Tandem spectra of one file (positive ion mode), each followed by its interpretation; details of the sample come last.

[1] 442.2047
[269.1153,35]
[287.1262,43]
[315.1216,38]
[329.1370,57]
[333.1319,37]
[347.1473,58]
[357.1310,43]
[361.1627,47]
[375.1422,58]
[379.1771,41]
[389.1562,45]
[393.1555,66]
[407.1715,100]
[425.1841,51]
The ion is C21H32NO9+. This scan alone may not settle the call. Elutes at 5.7 min.

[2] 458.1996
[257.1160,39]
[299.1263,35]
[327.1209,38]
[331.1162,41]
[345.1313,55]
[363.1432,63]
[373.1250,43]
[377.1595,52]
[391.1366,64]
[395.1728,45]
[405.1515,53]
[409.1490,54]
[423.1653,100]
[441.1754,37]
Ion C21H32NO10+, likely [M+NH4]+ of C21H28O10; structure open. Elutes at 5.4 min.
Fragment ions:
m/z 299.1263 C18H19O4+
m/z 327.1209 C19H19O5+
m/z 331.1162 C18H19O6+
m/z 345.1313 C19H21O6+
m/z 373.1250 C20H21O7+ loss of CH11NO3
m/z 391.1366 C20H23O8+ loss of CH9NO2
m/z 405.1515 C21H25O8+ loss of 2 H2O + NH3

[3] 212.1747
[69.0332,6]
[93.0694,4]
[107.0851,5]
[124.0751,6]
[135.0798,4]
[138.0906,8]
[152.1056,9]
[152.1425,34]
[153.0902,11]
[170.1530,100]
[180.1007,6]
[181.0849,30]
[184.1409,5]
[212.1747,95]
Ion C11H22N3O+, likely [M+H]+ of C11H21N3O; structure open. Elutes at 5.4 min.
Fragment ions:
m/z 69.0332 C4H5O+
m/z 107.0851 C8H11+
m/z 124.0751 C7H10NO+ loss of C4H12N2
m/z 138.0906 C8H12NO+ loss of C3H10N2
m/z 152.1056 C9H14NO+ loss of C2H8N2
m/z 152.1425 C10H18N+ loss of CH4N2O
m/z 170.1530 C10H20NO+ loss of CH2N2
m/z 212.1747 precursor

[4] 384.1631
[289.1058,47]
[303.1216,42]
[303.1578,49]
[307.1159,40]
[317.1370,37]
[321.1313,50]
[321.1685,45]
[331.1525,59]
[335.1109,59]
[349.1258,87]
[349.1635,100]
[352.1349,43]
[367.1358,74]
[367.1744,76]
Ion C18H26NO8+, likely [M+NH4]+ of C18H22O8; structure open. Elutes at 5.6 min.
Fragment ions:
m/z 289.1058 C16H17O5+ loss of C2H9NO3
m/z 303.1216 C17H19O5+ loss of CH7NO3
m/z 307.1159 C16H19O6+ loss of C2H7NO2
m/z 321.1313 C17H21O6+ loss of CH5NO2
m/z 335.1109 C17H19O7+ loss of CH7NO
m/z 349.1258 C18H21O7+ loss of H2O + NH3
m/z 367.1358 C18H23O8+ loss of NH3

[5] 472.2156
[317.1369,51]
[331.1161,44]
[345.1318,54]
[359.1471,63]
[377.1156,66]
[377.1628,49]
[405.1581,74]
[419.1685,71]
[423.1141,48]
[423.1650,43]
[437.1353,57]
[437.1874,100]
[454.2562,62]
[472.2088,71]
No formula scored well. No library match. Elutes at 5.6 min.

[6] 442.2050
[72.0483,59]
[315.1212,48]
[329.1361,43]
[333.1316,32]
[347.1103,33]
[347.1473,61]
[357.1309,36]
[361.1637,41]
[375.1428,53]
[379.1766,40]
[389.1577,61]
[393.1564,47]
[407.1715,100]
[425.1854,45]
Ion C21H32NO9+, likely [M+NH4]+ of C21H28O9; structure open. Elutes at 5.6 min.
Fragment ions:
m/z 315.1212 C18H19O5+
m/z 329.1361 C19H21O5+
m/z 333.1316 C18H21O6+
m/z 347.1103 C18H19O7+ loss of C3H13NO2
m/z 347.1473 C19H23O6+ loss of C2H9NO3
m/z 357.1309 C20H21O6+ loss of CH11NO3
m/z 375.1428 C20H23O7+ loss of CH9NO2
m/z 389.1577 C21H25O7+ loss of 2 H2O + NH3

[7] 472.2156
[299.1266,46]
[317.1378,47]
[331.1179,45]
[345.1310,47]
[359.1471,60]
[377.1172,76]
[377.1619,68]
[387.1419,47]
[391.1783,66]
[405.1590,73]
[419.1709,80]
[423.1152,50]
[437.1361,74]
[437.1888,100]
The ion is C22H34NO10+. This scan alone may not settle the call. Elutes at 5.5 min.

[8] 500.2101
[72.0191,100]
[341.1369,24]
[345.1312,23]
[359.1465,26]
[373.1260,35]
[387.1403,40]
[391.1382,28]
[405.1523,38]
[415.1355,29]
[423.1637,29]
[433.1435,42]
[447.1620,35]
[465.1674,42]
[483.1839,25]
Ion C23H34NO11+, likely [M+NH4]+ of C23H30O11; structure open. Elutes at 5.8 min.

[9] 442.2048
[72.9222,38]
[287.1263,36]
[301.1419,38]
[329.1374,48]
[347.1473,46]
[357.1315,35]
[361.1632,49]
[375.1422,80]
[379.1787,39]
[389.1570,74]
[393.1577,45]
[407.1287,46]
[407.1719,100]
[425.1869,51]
Ion C21H32NO9+, likely [M+NH4]+ of C21H28O9; structure open. Elutes at 5.4 min.
Fragment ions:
m/z 301.1419 C18H21O4+
m/z 329.1374 C19H21O5+
m/z 347.1473 C19H23O6+ loss of C2H9NO3
m/z 357.1315 C20H21O6+ loss of CH11NO3
m/z 361.1632 C20H25O6+ loss of CH7NO3
m/z 375.1422 C20H23O7+ loss of CH9NO2
m/z 389.1570 C21H25O7+ loss of 2 H2O + NH3

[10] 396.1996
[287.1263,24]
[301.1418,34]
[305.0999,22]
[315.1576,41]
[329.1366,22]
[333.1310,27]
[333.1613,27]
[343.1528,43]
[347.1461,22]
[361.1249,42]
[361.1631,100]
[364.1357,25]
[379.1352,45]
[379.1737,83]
Neutral losses: NH3 to 379.1737, H2O + NH3 to 361.1631. No formula scored well. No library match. Elutes at 5.6 min.

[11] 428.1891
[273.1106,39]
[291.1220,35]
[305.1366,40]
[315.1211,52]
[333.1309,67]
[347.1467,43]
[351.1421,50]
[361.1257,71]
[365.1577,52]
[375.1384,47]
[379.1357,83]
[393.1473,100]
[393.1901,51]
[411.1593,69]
Ion C20H30NO9+, likely [M+NH4]+ of C20H26O9; structure open. Elutes at 5.8 min.
Fragment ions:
m/z 291.1220 C16H19O5+
m/z 305.1366 C17H21O5+
m/z 315.1211 C18H19O5+
m/z 333.1309 C18H21O6+ loss of C2H9NO3
m/z 347.1467 C19H23O6+ loss of CH7NO3
m/z 351.1421 C18H23O7+ loss of C2H7NO2
m/z 361.1257 C19H21O7+ loss of CH9NO2
m/z 365.1577 C19H25O7+ loss of CH5NO2
m/z 379.1357 C19H23O8+ loss of CH7NO

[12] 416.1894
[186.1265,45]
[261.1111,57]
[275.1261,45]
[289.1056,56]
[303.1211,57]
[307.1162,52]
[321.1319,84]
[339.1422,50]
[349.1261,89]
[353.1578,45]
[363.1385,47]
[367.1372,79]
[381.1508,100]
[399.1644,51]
The ion is C19H30NO9+. Elutes at 5.8 min.
Fragment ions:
m/z 186.1265 C13H16N+
m/z 275.1261 C16H19O4+
m/z 289.1056 C16H17O5+
m/z 303.1211 C17H19O5+
m/z 307.1162 C16H19O6+
m/z 321.1319 C17H21O6+ loss of C2H9NO3
m/z 339.1422 C17H23O7+ loss of C2H7NO2
m/z 349.1261 C18H21O7+ loss of CH9NO2
m/z 353.1578 C18H25O7+ loss of CH5NO2
m/z 367.1372 C18H23O8+ loss of CH7NO

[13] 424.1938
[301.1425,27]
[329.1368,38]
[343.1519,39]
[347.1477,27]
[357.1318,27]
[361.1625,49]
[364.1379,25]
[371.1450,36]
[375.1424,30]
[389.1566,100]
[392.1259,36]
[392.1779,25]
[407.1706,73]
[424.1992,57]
Neutral losses: H2O + NH3 to 389.1566. No formula scored well. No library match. Elutes at 5.7 min.

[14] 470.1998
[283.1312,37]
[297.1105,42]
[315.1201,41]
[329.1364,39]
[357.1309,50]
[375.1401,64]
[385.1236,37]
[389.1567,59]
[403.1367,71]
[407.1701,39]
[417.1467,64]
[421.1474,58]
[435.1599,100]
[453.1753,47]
Ion C22H32NO10+, likely [M+NH4]+ of C22H28O10; structure open. Elutes at 5.5 min.

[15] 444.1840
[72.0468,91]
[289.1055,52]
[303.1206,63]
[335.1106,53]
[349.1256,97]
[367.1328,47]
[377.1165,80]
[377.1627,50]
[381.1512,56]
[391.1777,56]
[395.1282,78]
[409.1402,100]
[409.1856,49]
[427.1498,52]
Ion C20H30NO10+, likely [M+NH4]+ of C20H26O10; structure open. Elutes at 5.7 min.

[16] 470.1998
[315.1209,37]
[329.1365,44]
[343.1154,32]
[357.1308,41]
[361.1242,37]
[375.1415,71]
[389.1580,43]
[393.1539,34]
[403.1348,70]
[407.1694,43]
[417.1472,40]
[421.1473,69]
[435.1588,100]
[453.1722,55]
Ion C22H32NO10+, likely [M+NH4]+ of C22H28O10; structure open. Elutes at 5.6 min.
Fragment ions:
m/z 329.1365 C19H21O5+
m/z 343.1154 C19H19O6+
m/z 357.1308 C20H21O6+
m/z 375.1415 C20H23O7+ loss of C2H9NO3
m/z 389.1580 C21H25O7+ loss of CH7NO3
m/z 421.1473 C21H25O9+ loss of CH7NO
m/z 453.1722 C22H29O10+ loss of NH3

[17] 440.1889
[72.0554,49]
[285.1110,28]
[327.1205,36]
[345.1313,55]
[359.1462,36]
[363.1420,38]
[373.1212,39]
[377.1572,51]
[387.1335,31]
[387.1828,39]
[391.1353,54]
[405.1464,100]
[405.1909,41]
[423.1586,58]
The ion is C21H30NO9+. Elutes at 5.6 min.
Fragment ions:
m/z 327.1205 C19H19O5+
m/z 345.1313 C19H21O6+ loss of C2H9NO3
m/z 359.1462 C20H23O6+ loss of CH7NO3
m/z 363.1420 C19H23O7+ loss of C2H7NO2
m/z 377.1572 C20H25O7+ loss of CH5NO2

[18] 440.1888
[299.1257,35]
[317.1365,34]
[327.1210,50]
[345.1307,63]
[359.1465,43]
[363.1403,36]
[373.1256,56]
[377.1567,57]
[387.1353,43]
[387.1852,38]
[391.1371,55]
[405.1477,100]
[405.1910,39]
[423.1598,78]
Ion C21H30NO9+, likely [M+NH4]+ of C21H26O9; structure open. Elutes at 5.5 min.
Fragment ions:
m/z 299.1257 C18H19O4+
m/z 317.1365 C18H21O5+
m/z 327.1210 C19H19O5+
m/z 345.1307 C19H21O6+ loss of C2H9NO3
m/z 359.1465 C20H23O6+ loss of CH7NO3
m/z 373.1256 C20H21O7+ loss of CH9NO2
m/z 377.1567 C20H25O7+ loss of CH5NO2
m/z 391.1371 C20H23O8+ loss of CH7NO

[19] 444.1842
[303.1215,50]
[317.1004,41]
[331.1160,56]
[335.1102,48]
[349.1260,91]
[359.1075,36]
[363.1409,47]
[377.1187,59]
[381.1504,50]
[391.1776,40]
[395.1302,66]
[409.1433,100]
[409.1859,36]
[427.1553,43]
Ion C20H30NO10+, likely [M+NH4]+ of C20H26O10; structure open. Elutes at 5.4 min.
Fragment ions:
m/z 303.1215 C17H19O5+
m/z 317.1004 C17H17O6+
m/z 331.1160 C18H19O6+
m/z 335.1102 C17H19O7+
m/z 349.1260 C18H21O7+ loss of C2H9NO3
m/z 363.1409 C19H23O7+ loss of CH7NO3

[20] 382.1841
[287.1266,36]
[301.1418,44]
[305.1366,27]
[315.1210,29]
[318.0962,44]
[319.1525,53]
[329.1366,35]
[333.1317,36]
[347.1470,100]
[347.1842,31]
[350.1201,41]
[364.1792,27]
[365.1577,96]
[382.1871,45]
Ion C19H28NO7+, likely [M+NH4]+ of C19H24O7; structure open. Elutes at 5.6 min.
Fragment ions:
m/z 287.1266 C17H19O4+ loss of C2H9NO3
m/z 301.1418 C18H21O4+ loss of CH7NO3
m/z 305.1366 C17H21O5+ loss of C2H7NO2
m/z 315.1210 C18H19O5+ loss of CH9NO2
m/z 319.1525 C18H23O5+ loss of CH5NO2
m/z 329.1366 C19H21O5+ loss of 2 H2O + NH3
m/z 333.1317 C18H21O6+ loss of CH7NO
m/z 347.1470 C19H23O6+ loss of H2O + NH3
m/z 365.1577 C19H25O7+ loss of NH3
m/z 382.1871 precursor

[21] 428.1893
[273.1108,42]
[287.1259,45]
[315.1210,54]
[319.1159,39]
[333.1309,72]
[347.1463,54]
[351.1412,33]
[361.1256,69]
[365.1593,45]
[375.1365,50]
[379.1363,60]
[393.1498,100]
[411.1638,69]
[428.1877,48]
Ion C20H30NO9+, likely [M+NH4]+ of C20H26O9; structure open. Elutes at 5.7 min.
Fragment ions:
m/z 287.1259 C17H19O4+
m/z 315.1210 C18H19O5+
m/z 319.1159 C17H19O6+
m/z 333.1309 C18H21O6+ loss of C2H9NO3
m/z 347.1463 C19H23O6+ loss of CH7NO3
m/z 351.1412 C18H23O7+ loss of C2H7NO2
m/z 361.1256 C19H21O7+ loss of CH9NO2
m/z 379.1363 C19H23O8+ loss of CH7NO
m/z 411.1638 C20H27O9+ loss of NH3
m/z 428.1877 precursor

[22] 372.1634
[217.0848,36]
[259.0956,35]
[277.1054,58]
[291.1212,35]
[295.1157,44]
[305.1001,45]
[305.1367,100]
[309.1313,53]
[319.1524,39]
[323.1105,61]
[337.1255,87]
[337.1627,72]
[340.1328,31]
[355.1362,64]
Ion C17H26NO8+, likely [M+NH4]+ of C17H22O8; structure open. Elutes at 5.6 min.
Fragment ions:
m/z 259.0956 C15H15O4+
m/z 277.1054 C15H17O5+ loss of C2H9NO3
m/z 291.1212 C16H19O5+ loss of CH7NO3
m/z 295.1157 C15H19O6+ loss of C2H7NO2
m/z 305.1001 C16H17O6+ loss of CH9NO2
m/z 309.1313 C16H21O6+ loss of CH5NO2
m/z 323.1105 C16H19O7+ loss of CH7NO
m/z 337.1255 C17H21O7+ loss of H2O + NH3
m/z 355.1362 C17H23O8+ loss of NH3

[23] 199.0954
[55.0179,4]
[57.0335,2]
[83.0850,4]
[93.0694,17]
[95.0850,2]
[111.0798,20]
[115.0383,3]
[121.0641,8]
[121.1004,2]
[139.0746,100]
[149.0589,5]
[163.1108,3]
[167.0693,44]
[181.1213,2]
Ion C10H15O4+, likely [M+H]+ of C10H14O4; structure open. Elutes at 5.7 min.
Fragment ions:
m/z 55.0179 C3H3O+
m/z 83.0850 C6H11+
m/z 93.0694 C7H9+
m/z 111.0798 C7H11O+ loss of C3H4O3
m/z 121.0641 C8H9O+ loss of C2H6O3
m/z 139.0746 C8H11O2+ loss of C2H4O2
m/z 149.0589 C9H9O2+ loss of CH6O2
m/z 167.0693 C9H11O3+ loss of CH4O

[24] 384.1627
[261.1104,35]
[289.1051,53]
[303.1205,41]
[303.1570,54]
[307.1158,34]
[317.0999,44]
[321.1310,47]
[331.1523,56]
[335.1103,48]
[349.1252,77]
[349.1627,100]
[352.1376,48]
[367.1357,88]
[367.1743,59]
The ion is C18H26NO8+. Elutes at 5.5 min.
Fragment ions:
m/z 261.1104 C15H17O4+
m/z 289.1051 C16H17O5+ loss of C2H9NO3
m/z 303.1205 C17H19O5+ loss of CH7NO3
m/z 307.1158 C16H19O6+ loss of C2H7NO2
m/z 317.0999 C17H17O6+ loss of CH9NO2
m/z 321.1310 C17H21O6+ loss of CH5NO2
m/z 335.1103 C17H19O7+ loss of CH7NO
m/z 352.1376 C17H22NO7+ loss of CH4O
m/z 367.1357 C18H23O8+ loss of NH3

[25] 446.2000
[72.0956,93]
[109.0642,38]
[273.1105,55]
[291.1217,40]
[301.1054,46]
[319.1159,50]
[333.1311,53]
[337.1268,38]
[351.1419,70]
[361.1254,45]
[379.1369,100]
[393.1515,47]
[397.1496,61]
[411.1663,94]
Ion C20H32NO10+, likely [M+NH4]+ of C20H28O10; structure open. Elutes at 5.8 min.
Fragment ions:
m/z 109.0642 C7H9O+
m/z 301.1054 C17H17O5+
m/z 319.1159 C17H19O6+
m/z 333.1311 C18H21O6+
m/z 337.1268 C17H21O7+
m/z 351.1419 C18H23O7+ loss of C2H9NO3
m/z 361.1254 C19H21O7+ loss of CH11NO3
m/z 379.1369 C19H23O8+ loss of CH9NO2
m/z 393.1515 C20H25O8+ loss of 2 H2O + NH3

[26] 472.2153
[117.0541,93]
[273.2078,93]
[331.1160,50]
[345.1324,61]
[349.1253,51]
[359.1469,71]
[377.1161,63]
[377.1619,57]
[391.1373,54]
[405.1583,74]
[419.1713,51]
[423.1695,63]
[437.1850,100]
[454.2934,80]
The ion is C22H34NO10+. Elutes at 5.7 min.

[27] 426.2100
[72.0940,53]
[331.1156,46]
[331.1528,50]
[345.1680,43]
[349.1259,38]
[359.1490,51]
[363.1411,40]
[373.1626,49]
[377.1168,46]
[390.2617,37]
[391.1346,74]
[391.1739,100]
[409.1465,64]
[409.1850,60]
Ion C21H32NO8+, likely [M+NH4]+ of C21H28O8; structure open. Elutes at 5.7 min.

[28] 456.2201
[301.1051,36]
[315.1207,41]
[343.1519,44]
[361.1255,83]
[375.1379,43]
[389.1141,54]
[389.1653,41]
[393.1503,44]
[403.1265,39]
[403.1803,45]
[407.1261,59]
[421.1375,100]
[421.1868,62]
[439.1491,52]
The ion is C22H34NO9+. This scan alone may not settle the call. Much of the strong signal is not assigned to this ion. Elutes at 5.7 min.

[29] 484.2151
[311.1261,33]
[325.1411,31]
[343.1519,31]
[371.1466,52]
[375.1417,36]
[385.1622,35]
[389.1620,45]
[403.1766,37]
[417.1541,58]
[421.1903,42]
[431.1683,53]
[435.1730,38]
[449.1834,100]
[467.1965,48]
Ion C23H34NO10+, likely [M+NH4]+ of C23H30O10; structure open. Elutes at 5.6 min.

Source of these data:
Listed for the study as a whole: environmental samples, Synechococcus
Acquired on: Q Exactive Plus
Preparation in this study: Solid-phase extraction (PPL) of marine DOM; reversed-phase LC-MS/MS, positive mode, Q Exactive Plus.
Run details: method: positive mode MS2, Q Exactive Plus; material: marine dissolved organic matter
Data set: DOM Inter-Laboratory-LCMS-2021-Lab030
MassIVE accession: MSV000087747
